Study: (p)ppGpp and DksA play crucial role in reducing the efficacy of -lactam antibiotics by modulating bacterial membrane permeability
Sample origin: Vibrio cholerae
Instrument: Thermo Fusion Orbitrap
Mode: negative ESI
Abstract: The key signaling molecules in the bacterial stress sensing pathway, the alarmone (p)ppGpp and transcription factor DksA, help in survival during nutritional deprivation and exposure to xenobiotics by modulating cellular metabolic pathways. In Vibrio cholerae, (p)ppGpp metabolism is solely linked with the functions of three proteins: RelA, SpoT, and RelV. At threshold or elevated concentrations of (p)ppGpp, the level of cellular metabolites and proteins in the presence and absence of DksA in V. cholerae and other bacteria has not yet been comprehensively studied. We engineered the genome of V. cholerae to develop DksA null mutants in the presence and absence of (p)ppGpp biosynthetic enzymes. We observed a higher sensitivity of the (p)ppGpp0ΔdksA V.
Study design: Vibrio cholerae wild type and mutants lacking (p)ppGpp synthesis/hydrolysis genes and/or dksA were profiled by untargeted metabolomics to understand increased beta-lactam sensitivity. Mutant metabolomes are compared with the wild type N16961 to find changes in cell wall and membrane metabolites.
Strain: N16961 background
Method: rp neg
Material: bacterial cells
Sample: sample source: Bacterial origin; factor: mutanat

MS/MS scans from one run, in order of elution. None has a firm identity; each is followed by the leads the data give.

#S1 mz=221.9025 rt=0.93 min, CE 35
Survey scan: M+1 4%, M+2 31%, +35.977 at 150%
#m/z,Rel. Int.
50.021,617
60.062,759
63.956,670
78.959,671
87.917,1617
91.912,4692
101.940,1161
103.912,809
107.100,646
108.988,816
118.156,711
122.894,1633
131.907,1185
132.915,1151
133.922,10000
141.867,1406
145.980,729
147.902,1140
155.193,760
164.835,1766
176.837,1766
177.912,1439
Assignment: Reads as inorganic or metal-containing ion.

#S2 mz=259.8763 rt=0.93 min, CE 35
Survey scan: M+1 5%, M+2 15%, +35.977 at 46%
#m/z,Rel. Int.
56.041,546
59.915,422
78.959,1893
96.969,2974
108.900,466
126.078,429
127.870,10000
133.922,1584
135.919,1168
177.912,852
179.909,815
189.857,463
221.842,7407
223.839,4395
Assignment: Reads as inorganic or metal-containing ion.

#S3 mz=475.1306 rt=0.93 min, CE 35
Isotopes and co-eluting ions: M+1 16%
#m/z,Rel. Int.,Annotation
61.078,1279,
68.996,1552,
75.019,1329,
104.984,1479,
115.003,3545,C4H3O4-
133.014,10000,C4H5O5-
135.012,1497,
243.114,1494,
249.196,1532,
450.040,1377,
Assignment: Best ion formula, uncertain: C16H27O16-.

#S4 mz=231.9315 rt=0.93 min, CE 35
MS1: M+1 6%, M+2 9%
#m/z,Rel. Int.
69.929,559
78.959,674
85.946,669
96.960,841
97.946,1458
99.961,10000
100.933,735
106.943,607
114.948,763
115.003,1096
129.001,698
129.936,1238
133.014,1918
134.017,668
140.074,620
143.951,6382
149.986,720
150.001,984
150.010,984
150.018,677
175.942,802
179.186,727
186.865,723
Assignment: Reads as inorganic or metal-containing ion.

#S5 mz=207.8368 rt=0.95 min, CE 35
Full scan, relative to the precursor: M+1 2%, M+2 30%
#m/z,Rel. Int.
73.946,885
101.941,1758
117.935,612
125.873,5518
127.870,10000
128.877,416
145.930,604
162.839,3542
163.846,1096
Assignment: Reads as inorganic or metal-containing ion.

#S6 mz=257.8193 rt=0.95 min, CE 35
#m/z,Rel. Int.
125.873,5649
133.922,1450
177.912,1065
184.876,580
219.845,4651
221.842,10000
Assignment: Reads as inorganic or metal-containing ion.

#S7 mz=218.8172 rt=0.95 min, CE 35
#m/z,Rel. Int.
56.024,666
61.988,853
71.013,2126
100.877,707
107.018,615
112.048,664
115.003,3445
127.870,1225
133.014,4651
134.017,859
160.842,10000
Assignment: Reads as inorganic or metal-containing ion. This scan alone may not settle the call.

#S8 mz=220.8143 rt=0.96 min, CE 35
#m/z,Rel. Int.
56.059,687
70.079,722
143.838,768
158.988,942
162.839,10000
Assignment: Reads as inorganic or metal-containing ion.
